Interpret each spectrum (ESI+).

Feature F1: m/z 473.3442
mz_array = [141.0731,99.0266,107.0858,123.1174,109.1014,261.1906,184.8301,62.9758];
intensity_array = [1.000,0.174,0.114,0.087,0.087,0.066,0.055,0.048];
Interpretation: Low-mass fragments fit 123.1174 C9H15+, 109.1014 C8H13+, 107.0858 C8H11+. Formula candidates: C30H49O2S+ 0.09. Retention time: 8.2 min.

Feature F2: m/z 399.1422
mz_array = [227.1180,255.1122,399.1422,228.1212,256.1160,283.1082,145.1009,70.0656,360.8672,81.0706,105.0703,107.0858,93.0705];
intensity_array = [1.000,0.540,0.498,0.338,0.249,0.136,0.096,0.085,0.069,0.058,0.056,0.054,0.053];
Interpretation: Low-mass fragments fit 145.1009 C11H13+, 107.0858 C8H11+, 105.0703 C8H9+, 93.0705 C7H9+, 70.0656 C4H8N+. Retention time: 3.4 min.

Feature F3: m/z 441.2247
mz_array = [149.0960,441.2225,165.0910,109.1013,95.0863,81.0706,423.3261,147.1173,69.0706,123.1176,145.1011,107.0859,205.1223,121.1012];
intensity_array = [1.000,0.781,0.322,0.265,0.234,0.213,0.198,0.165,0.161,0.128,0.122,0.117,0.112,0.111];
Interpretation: Low-mass fragments fit 149.0960 C10H13O+, 147.1173 C11H15+, 145.1011 C11H13+, 121.1012 C9H13+, 109.1013 C8H13+, 107.0859 C8H11+. Formula candidates: C19H38O9P+ 0.44. Retention time: 5.5 min.

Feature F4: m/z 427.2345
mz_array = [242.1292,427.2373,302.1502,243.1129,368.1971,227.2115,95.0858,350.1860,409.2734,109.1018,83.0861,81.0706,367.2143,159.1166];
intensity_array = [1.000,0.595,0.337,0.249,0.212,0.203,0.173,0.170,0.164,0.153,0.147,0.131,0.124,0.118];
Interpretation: Mass differences fit C2H4O2 to 367.2143. Low-mass fragments fit 159.1166 C12H15+, 109.1018 C8H13+, 95.0858 C7H11+, 83.0861 C6H11+. Formula candidates: C23H31N4O4+ 0.10. Retention time: 3.5 min.

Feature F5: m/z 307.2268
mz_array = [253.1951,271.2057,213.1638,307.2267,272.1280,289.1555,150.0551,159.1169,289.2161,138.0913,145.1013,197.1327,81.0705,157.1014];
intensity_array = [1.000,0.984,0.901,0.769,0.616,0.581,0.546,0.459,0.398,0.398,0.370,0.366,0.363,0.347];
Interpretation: Likely formula C19H30O3 ([M+H]+, ion C19H31O3+). Class: Steroids and steroid derivatives. (p = 0.82). Retention time: 3.5 min.
Peak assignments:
307.2267 precursor
289.2161 C19H29O2+ (H2O lost)
271.2057 C19H27O+ (2 H2O lost)
253.1951 C19H25+ (3 H2O lost)
213.1638 C16H21+ (C3H10O3 lost)
159.1169 C12H15+
157.1014 C12H13+
145.1013 C11H13+
81.0705 C6H9+

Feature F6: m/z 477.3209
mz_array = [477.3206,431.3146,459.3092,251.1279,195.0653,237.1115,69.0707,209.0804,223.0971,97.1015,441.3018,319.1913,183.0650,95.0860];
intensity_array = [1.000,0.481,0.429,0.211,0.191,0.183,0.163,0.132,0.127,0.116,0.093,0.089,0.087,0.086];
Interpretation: Composition C28H45O6+; not identified further. (p = 0.95). Retention time: 5.8 min.
Peak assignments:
477.3206 precursor
441.3018 C28H41O4+ (2 H2O lost)
319.1913 C19H27O4+
251.1279 C14H19O4+
237.1115 C13H17O4+
223.0971 C12H15O4+
209.0804 C11H13O4+
195.0653 C10H11O4+
183.0650 C9H11O4+
97.1015 C7H13+
95.0860 C7H11+
69.0707 C5H9+

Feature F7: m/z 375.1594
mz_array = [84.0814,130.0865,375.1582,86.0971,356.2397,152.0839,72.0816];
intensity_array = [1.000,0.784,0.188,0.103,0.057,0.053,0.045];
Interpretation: Low-mass fragments fit 130.0865 C6H12NO2+, 84.0814 C5H10N+. Retention time: 2.7 min.

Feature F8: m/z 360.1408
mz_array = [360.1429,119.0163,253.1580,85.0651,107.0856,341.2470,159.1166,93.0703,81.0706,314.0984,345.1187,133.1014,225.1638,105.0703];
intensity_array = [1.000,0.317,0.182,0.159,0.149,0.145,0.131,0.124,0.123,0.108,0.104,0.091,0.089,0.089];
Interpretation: Mass differences fit C2H6O to 314.0984. Low-mass fragments fit 159.1166 C12H15+, 133.1014 C10H13+, 107.0856 C8H11+, 105.0703 C8H9+, 93.0703 C7H9+, 85.0651 C5H9O+. Formula candidates: C15H26N3O3S2+ 0.09. Retention time: 4.0 min.

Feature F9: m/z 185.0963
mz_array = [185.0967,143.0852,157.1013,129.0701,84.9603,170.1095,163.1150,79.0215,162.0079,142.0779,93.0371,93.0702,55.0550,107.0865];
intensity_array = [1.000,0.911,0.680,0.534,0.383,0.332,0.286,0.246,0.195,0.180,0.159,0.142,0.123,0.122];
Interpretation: Best ion formula, uncertain: C13H13O+. (p = 0.68). Retention time: 4.1 min.
Peak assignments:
185.0967 precursor
157.1013 C12H13+ (CO lost)
143.0852 C11H11+ (C2H2O lost)
142.0779 C11H10+•
129.0701 C10H9+ (C3H4O lost)
93.0702 C7H9+ (C6H4O lost)
55.0550 C4H7+

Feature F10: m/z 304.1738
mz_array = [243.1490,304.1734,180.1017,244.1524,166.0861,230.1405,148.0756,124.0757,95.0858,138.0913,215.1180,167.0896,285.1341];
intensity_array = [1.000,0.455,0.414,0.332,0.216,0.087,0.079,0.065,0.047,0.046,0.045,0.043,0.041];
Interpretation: Low-mass fragments fit 148.0756 C9H10NO+, 124.0757 C7H10NO+. Retention time: 4.6 min.

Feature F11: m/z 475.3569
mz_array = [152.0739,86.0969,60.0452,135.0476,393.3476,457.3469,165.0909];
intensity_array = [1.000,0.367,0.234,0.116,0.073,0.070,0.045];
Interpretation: Low-mass fragments fit 86.0969 C5H12N+. Formula candidates: C25H51N2O4S+ 0.13. Retention time: 6.5 min.

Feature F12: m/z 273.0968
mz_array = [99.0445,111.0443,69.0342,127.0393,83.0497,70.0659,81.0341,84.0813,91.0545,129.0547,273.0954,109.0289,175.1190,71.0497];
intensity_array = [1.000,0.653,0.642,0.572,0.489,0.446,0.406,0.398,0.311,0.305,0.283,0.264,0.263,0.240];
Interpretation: Mass differences fit C6H10O4 to 127.0393, C6H10O5 to 111.0443. Low-mass fragments fit 129.0547 C6H9O3+, 127.0393 C6H7O3+, 111.0443 C6H7O2+, 109.0289 C6H5O2+, 99.0445 C5H7O2+, 91.0545 C7H7+, 84.0813 C5H10N+, 83.0497 C5H7O+, 81.0341 C5H5O+, 71.0497 C4H7O+. Retention time: 0.5 min.

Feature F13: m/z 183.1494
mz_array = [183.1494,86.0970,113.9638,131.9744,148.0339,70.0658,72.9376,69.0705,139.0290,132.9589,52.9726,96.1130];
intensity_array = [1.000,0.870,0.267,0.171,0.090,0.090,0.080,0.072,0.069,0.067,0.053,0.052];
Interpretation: Likely formula C10H18N2O ([M+H]+, ion C10H19N2O+). (p = 0.81). Retention time: 1.6 min.
Peak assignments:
183.1494 precursor
86.0970 C5H12N+ (C5H7NO lost)
70.0658 C4H8N+
69.0705 C5H9+

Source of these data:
Sample origin: Rattus norvegicus
Instrument: Q Exactive
Study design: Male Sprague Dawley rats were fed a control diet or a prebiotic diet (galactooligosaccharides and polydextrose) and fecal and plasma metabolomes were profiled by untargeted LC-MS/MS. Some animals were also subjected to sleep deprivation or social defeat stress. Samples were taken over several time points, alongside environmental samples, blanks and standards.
Strain: Sprague Dawley
Material: feces
Extract: methanol-water methanol-water (1:1)
Method: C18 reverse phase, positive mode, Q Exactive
Treatment: prebiotic diet (GOS and polydextrose)
Sleep: sleep deprivation
Latitude and longitude as deposited: 42.06 N, 87.67 W
Time: time point 3
Dataset: ONR Primary - Stool and Plasma
